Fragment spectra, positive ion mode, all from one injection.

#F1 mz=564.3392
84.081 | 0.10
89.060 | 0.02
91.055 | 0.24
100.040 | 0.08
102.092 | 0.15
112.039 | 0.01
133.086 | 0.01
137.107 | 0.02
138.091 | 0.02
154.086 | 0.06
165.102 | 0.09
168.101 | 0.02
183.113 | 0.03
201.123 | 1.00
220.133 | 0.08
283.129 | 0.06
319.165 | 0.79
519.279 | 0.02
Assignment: By mass alone: 102.092 C5H12NO+, 100.040 C4H6NO2+, 91.055 C7H7+, 84.081 C5H10N+. Often a marker: 91.055 (benzyl or tropylium); isomers are possible. It comes off at 4.8 min.

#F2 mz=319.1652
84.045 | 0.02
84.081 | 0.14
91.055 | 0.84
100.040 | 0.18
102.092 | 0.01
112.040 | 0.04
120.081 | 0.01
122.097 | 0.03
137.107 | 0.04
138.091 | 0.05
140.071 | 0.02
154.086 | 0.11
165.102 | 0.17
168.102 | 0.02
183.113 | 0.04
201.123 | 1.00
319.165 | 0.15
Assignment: [M+H]+ of C17H22N2O4; best candidate, uncertain: Terragine B, O=C(Cc1ccccc1)N(O)CCCCCN1C(=O)CCC1=O. It comes off at 4.8 min.
Structure candidates for C17H22N2O4 [M+H]+, most likely first: Terragine B, O=C(Cc1ccccc1)N(O)CCCCCN1C(=O)CCC1=O: 64%; other: 36%

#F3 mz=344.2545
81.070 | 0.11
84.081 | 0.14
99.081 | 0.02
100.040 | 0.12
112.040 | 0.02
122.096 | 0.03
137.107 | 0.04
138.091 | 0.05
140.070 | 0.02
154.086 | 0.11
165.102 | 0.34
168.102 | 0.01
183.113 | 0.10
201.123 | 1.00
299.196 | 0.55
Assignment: Precursor loses C2H7N to 299.196. Ion formula probably C17H34N3O4+. It comes off at 4.9 min.

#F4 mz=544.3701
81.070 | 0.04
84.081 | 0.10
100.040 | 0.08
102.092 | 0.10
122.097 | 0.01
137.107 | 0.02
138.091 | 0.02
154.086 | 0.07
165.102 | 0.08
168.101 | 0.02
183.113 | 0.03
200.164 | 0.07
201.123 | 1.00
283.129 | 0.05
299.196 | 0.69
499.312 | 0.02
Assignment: By mass alone: 102.092 C5H12NO+, 100.040 C4H6NO2+, 84.081 C5H10N+. It comes off at 4.9 min.

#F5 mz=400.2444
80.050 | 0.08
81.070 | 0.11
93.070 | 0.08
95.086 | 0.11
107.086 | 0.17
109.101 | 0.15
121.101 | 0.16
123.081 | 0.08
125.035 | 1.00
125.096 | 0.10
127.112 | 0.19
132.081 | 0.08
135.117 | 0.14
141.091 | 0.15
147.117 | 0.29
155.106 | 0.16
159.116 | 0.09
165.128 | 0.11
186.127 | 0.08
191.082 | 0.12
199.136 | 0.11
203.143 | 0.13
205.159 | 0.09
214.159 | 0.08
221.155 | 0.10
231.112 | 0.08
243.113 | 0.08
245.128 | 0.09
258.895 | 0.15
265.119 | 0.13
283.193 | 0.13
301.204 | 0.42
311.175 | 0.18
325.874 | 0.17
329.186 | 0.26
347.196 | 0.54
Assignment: Ion formula probably C19H34N3O6+. It comes off at 5.0 min.
Structure candidates for C19H30N2O6 [M+NH4]+, most likely first: CC(C)(O)C1CCC(C)(C2CCC(C)(C(O)Cc3c[nH]c([N+](=O)[O-])c3)O2)O1: 14%; other: 86%

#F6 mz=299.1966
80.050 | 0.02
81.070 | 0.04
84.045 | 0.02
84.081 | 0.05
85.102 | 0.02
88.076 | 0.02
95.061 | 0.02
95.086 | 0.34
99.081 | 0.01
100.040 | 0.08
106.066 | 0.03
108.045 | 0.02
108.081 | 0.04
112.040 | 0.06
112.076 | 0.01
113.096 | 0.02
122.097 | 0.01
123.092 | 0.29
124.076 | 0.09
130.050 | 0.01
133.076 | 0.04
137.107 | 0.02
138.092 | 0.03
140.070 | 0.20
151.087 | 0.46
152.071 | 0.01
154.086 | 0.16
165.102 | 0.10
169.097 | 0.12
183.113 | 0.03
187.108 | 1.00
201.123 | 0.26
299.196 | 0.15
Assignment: Ion formula probably C15H27N2O4+. It comes off at 5.1 min.

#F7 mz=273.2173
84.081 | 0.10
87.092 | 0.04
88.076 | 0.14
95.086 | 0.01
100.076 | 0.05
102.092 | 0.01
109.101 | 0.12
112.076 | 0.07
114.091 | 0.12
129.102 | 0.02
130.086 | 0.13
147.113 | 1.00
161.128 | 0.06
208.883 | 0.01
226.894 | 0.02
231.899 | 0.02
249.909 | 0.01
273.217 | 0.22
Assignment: Tentatively Lys-C8:0, CCCCCCCC(=O)NC(CCCCN)C(=O)O or a related isomer (C14H28N2O3, [M+H]+). It comes off at 5.2 min.

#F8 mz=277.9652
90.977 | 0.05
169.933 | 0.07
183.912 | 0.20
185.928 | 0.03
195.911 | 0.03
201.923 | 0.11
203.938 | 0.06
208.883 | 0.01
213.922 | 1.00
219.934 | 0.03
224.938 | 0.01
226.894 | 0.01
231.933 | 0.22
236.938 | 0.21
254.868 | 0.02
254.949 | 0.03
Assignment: Reads as inorganic or metal-containing ion. It comes off at 5.2 min.

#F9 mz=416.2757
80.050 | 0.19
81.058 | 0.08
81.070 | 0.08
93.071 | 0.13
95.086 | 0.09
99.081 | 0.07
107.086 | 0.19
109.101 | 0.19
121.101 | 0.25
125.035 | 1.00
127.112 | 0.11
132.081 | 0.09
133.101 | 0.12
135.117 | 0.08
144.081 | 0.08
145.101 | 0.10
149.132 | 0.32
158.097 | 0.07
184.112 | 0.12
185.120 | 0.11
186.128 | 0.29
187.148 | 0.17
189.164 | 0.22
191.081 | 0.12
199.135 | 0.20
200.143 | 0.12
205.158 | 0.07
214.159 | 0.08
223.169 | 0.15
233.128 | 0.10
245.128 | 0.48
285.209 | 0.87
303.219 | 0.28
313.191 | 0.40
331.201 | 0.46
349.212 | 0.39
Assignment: By mass alone: 149.132 C11H17+, 125.035 C5H5N2O2+, 121.101 C9H13+, 109.101 C8H13+, 107.086 C8H11+. It comes off at 5.3 min.

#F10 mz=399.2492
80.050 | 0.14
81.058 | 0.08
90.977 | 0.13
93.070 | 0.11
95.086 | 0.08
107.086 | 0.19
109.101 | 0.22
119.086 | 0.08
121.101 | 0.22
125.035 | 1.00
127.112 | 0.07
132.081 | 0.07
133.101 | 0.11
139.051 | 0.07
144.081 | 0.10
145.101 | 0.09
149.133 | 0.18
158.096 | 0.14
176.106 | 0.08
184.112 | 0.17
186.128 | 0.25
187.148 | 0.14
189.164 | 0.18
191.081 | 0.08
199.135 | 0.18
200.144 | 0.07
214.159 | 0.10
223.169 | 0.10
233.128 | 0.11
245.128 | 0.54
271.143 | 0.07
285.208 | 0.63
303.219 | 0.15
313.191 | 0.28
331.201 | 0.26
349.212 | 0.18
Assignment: Ion formula probably C20H35N2O6+. It comes off at 5.3 min.
Structure candidates for C20H34N2O6 [M+H]+, most likely first: Heronapyrrole A, COC(C)(C)C(O)CCC(C)=CCCC(C)(O)C(O)Cc1c[nH]c([N+](=O)[O-])c1: 21%; CC(=CCCCC(C)(O)C(O)Cc1c[nH]c([N+](=O)[O-])c1)CCC(O)C(C)(C)O (in silico): 3%; other: 76%

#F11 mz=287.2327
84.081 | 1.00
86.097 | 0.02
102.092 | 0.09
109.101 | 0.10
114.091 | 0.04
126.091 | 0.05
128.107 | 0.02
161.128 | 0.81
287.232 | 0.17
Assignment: Ion C15H31N2O3+, likely [M+H]+ of C15H30N2O3; structure open. It comes off at 5.4 min.

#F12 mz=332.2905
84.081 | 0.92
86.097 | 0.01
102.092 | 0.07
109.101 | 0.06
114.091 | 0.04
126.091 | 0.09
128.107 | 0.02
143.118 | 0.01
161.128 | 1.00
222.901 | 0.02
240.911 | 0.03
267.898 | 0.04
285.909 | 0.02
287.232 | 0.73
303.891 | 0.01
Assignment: Precursor loses C2H7N to 287.232. Ion formula probably C17H38N3O3+. It comes off at 5.4 min.

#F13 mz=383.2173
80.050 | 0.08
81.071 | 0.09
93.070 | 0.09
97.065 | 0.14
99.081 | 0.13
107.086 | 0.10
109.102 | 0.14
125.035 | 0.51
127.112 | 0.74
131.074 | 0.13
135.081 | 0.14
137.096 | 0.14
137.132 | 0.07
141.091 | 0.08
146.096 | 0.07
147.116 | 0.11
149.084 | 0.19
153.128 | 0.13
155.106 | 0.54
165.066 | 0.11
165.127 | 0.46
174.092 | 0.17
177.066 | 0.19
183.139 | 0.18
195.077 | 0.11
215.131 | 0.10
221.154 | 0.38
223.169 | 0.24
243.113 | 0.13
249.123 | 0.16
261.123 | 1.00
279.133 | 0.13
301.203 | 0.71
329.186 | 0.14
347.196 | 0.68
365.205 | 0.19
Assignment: Precursor loses 2 H2O to 347.196, 3 H2O to 329.186. By mass alone: 137.096 C9H13O+, 135.081 C9H11O+, 125.035 C5H5N2O2+, 109.102 C8H13+, 97.065 C6H9O+. Tentative formulas, best first: C19H31N2O6+ (87% of fragment height). The first would be C19H30N2O6 as [M+H]+. It comes off at 5.4 min.

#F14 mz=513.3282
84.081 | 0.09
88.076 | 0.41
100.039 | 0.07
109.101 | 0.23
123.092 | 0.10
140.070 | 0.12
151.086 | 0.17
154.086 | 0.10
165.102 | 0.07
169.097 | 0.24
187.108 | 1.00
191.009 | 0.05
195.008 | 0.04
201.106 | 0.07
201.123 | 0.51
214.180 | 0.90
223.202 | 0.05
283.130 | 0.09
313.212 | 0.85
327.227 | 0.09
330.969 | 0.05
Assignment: [M+H]+ of C25H44N4O7; probably O=C1CCCCCCCC(=O)N(O)CCCCCNC(=O)CCC(=O)N(O)CCCCCNC(=O)C1 or a near isomer. It comes off at 5.5 min.
Structure candidates for C25H44N4O7 [M+H]+, most likely first: O=C1CCCCCCCC(=O)N(O)CCCCCNC(=O)CCC(=O)N(O)CCCCCNC(=O)C1: 36%; other: 64%

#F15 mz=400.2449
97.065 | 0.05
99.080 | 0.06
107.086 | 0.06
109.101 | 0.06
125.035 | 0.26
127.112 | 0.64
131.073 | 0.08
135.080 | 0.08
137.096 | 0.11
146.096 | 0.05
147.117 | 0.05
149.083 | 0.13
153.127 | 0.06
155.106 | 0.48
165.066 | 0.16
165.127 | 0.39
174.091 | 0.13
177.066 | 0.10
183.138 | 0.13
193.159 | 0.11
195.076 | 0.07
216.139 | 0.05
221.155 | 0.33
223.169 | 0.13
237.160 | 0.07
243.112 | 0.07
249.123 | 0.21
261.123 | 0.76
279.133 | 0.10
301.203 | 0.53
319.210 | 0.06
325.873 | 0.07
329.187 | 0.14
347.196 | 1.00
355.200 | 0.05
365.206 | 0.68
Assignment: Ion formula probably C19H34N3O6+. It comes off at 5.5 min.
Structure candidates for C19H30N2O6 [M+NH4]+, most likely first: CC(C)(O)C1CCC(C)(C2CCC(C)(C(O)Cc3c[nH]c([N+](=O)[O-])c3)O2)O1: 21%; other: 79%

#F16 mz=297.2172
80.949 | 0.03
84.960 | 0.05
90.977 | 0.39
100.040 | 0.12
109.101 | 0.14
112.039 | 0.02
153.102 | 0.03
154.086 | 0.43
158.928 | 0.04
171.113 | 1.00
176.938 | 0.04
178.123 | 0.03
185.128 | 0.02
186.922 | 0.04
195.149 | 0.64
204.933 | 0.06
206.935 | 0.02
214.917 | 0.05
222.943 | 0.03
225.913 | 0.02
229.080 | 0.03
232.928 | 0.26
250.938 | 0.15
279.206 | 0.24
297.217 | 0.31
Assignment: Ion formula probably C16H29N2O3+. It comes off at 5.5 min.

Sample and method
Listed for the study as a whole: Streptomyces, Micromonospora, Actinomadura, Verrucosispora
Instrument: Q Exactive
Preparation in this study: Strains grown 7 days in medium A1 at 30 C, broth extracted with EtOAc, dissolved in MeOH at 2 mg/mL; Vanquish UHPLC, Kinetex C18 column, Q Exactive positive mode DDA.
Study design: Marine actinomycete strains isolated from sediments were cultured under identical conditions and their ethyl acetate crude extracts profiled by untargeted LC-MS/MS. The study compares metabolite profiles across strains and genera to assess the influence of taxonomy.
Sample: strain: PTE-084; method: Q Exactive, C18, positive mode; extract: ethyl acetate; time: 7 days; material: bacterial culture crude extract; medium: medium A1
Dataset: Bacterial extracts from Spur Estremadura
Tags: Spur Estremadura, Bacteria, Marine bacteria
